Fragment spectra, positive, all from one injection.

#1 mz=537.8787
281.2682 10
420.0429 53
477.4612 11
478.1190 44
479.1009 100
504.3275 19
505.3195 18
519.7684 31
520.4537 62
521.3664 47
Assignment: Likely inorganic or metal-containing ion. This scan alone may not settle the call. Confidence 0.78. It comes off at 5072 s.

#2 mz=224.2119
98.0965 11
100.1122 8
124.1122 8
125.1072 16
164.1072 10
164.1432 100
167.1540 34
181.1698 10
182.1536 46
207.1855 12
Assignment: Likely formula C13H25N3 ([M+H]+, ion C13H26N3+). Confidence 0.87. It comes off at 5080 s.
Fragment ions: 98.0965 C6H12N+ | 100.1122 C6H14N+ | 124.1122 C8H14N+ | 125.1072 C7H13N2+ (loss of C6H13N) | 164.1432 C11H18N+ (loss of C2H8N2) | 167.1540 C10H19N2+ (loss of C3H7N) | 181.1698 C11H21N2+ (loss of C2H5N) | 207.1855 C13H23N2+ (loss of NH3)
Chance of each structure for C13H25N3 [M+H]+: CC(C)C1N2CC3(C)CN1CC(C)(C2)C3N (11%) | not listed (89%)

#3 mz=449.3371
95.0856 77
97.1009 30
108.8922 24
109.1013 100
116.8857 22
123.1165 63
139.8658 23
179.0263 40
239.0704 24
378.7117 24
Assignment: Best ion formula, uncertain: C26H45N2O4+. This scan alone may not settle the call. Confidence 0.77. It comes off at 5082 s.
Fragment ions: 95.0856 C7H11+ | 97.1009 C7H13+ | 109.1013 C8H13+ | 123.1165 C9H15+

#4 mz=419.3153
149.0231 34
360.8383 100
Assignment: Likely formula C26H42O4 ([M+H]+, ion C26H43O4+). Much of the strong signal is not assigned to this ion. It comes off at 5084 s.

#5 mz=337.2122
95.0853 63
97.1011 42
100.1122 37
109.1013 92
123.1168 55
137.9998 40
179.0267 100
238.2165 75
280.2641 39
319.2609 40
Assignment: Low-mass fragments fit 123.1168 C9H15+, 109.1013 C8H13+, 100.1122 C6H14N+, 97.1011 C7H13+, 95.0853 C7H11+. It comes off at 5086 s.

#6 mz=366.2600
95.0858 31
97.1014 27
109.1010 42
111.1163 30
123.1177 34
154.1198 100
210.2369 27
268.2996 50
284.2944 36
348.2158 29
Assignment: Low-mass fragments fit 123.1177 C9H15+, 111.1163 C8H15+, 109.1010 C8H13+, 97.1014 C7H13+, 95.0858 C7H11+. It comes off at 5088 s.

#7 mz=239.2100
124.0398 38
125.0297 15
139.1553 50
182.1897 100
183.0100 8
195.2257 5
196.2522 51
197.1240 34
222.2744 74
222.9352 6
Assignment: Ion formula C14H27N2O+; adduct and structure open. This scan alone may not settle the call. Much of the strong signal is not assigned to this ion. It comes off at 5092 s.

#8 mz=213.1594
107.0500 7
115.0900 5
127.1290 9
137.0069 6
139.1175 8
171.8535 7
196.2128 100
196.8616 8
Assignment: Best ion formula, uncertain: C11H21N2O2+. Much of the strong signal is not assigned to this ion. It comes off at 5093 s.

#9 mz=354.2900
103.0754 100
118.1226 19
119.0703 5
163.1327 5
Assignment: Low-mass fragments fit 119.0703 C5H11O3+, 118.1226 C6H16NO+. It comes off at 5097 s.

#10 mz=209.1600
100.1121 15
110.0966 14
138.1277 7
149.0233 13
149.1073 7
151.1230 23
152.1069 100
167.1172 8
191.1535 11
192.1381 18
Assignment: Unknown. It comes off at 5101 s.

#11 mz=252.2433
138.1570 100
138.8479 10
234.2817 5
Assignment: Ion formula C15H30N3+; adduct and structure open. This scan alone may not settle the call. Much of the strong signal is not assigned to this ion. It comes off at 5104 s.

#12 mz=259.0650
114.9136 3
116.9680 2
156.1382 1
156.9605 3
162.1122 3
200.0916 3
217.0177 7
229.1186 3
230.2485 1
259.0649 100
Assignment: Losses from the precursor: C3H6 to 217.0177. It comes off at 5104 s.

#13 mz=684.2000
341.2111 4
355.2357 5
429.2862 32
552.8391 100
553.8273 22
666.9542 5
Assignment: Likely siloxane background ion. This scan alone may not settle the call. Confidence 0.93. It comes off at 5116 s.

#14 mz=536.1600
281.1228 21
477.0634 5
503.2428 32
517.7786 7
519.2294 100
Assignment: Likely siloxane background ion. This scan alone may not settle the call. Confidence 0.93. It comes off at 5127 s.

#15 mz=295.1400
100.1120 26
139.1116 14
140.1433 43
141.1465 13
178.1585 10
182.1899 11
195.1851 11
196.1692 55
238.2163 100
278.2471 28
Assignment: Low-mass fragments fit 140.1433 C9H18N+, 100.1120 C6H14N+. It comes off at 5127 s.

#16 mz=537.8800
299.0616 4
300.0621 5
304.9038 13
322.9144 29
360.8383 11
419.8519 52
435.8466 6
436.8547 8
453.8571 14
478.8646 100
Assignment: Likely inorganic or metal-containing ion. Confidence 0.80. It comes off at 5135 s.

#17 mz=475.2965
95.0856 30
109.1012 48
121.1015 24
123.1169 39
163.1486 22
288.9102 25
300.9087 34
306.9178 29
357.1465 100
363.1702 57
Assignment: Low-mass fragments fit 163.1486 C12H19+, 123.1169 C9H15+, 121.1015 C9H13+, 109.1012 C8H13+, 95.0856 C7H11+. It comes off at 5138 s.

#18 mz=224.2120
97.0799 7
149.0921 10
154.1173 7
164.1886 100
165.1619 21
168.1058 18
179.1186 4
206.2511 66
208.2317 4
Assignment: Ion formula C13H26N3+; adduct and structure open. This scan alone may not settle the call. Much of the strong signal is not assigned to this ion. It comes off at 5144 s.

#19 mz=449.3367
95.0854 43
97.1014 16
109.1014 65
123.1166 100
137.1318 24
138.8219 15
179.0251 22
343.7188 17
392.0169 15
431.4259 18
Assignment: Tentative formulas, best first: C26H45N2O4+, score 0.48. Low-mass fragments fit 137.1318 C10H17+, 123.1166 C9H15+, 109.1014 C8H13+, 97.1014 C7H13+, 95.0854 C7H11+. It comes off at 5146 s.

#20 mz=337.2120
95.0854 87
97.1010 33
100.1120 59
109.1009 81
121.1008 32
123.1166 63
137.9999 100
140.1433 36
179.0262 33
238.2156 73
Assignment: Low-mass fragments fit 140.1433 C9H18N+, 123.1166 C9H15+, 121.1008 C9H13+, 109.1009 C8H13+, 100.1120 C6H14N+, 97.1010 C7H13+, 95.0854 C7H11+. It comes off at 5151 s.

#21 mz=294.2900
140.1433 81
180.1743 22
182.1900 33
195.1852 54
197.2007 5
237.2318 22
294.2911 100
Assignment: Likely formula C18H35N3 ([M+H]+, ion C18H36N3+). Confidence 0.87. It comes off at 5152 s.
Fragment ions: 140.1433 C9H18N+ | 180.1743 C12H22N+ | 182.1900 C12H24N+ | 195.1852 C12H23N2+ (loss of C6H13N) | 197.2007 C12H25N2+ (loss of C6H11N) | 237.2318 C15H29N2+ (loss of C3H7N) | 294.2911 precursor

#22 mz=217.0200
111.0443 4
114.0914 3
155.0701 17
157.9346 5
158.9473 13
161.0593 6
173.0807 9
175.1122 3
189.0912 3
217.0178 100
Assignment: No confident match or formula. It comes off at 5159 s.

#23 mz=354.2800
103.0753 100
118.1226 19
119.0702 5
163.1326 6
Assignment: Low-mass fragments fit 163.1326 C8H19O3+, 119.0702 C5H11O3+, 118.1226 C6H16NO+. It comes off at 5163 s.

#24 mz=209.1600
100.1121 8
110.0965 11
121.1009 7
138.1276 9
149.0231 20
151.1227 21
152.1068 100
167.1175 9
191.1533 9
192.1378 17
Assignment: Unassigned. It comes off at 5164 s.

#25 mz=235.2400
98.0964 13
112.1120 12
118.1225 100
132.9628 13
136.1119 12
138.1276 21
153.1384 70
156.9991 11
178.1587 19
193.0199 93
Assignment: The ion at 118.1225 would be the monomer if this is a proton-bound dimer. It comes off at 5169 s.

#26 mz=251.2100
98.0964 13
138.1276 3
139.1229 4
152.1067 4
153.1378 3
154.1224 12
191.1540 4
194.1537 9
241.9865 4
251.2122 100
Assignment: Tentative formulas, best first: C15H27N2O+, score 0.77. The first would be C15H26N2O as [M+H]+. Under C15H27N2O+: peaks explained: 194.1537 C12H20NO+, 191.1540 C12H19N2+, 154.1224 C9H16NO+, 153.1378 C9H17N2+, 152.1067 C9H14NO+, 139.1229 C8H15N2+, 138.1276 C9H16N+, 98.0964 C6H12N+. It comes off at 5170 s.

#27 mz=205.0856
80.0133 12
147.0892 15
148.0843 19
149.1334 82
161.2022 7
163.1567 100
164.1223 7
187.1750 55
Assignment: Unknown. It comes off at 5175 s.

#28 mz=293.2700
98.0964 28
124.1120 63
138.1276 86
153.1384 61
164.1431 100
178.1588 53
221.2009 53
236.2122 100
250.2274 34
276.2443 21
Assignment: Tentative formulas, best first: C17H33N4+, score 0.88. The first would be C17H32N4 as [M+H]+. Under C17H33N4+: assigned ions: 276.2443 C17H30N3+, 250.2274 C15H28N3+, 236.2122 C14H26N3+, 221.2009 C14H25N2+, 178.1588 C12H20N+, 164.1431 C11H18N+, 153.1384 C9H17N2+, 138.1276 C9H16N+, 124.1120 C8H14N+, 98.0964 C6H12N+. Losses from the precursor: NH3 to 276.2443. It comes off at 5177 s.

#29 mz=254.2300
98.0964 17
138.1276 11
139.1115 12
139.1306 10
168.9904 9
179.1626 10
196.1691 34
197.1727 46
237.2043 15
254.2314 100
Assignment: Best ion formula, uncertain: C15H29N2O+. What was isolated is the M+1 isotope of that ion. It comes off at 5178 s.

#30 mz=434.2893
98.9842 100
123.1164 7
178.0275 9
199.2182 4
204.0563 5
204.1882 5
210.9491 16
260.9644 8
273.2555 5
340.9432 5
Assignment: Best ion formula, uncertain: C25H40NO5+. This scan alone may not settle the call. It comes off at 5194 s.

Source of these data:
Organism: Homo sapiens
Instrument: LTQ Orbitrap Velos
Preparation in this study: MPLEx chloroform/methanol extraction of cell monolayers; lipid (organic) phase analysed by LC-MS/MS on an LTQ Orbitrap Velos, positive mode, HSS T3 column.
Sample metadata: treatment: mock infection; time: 12 h; method: lipidomics LC-MS/MS positive mode, HSS T3 column, LTQ Orbitrap Velos; material: primary human airway epithelial cells
Data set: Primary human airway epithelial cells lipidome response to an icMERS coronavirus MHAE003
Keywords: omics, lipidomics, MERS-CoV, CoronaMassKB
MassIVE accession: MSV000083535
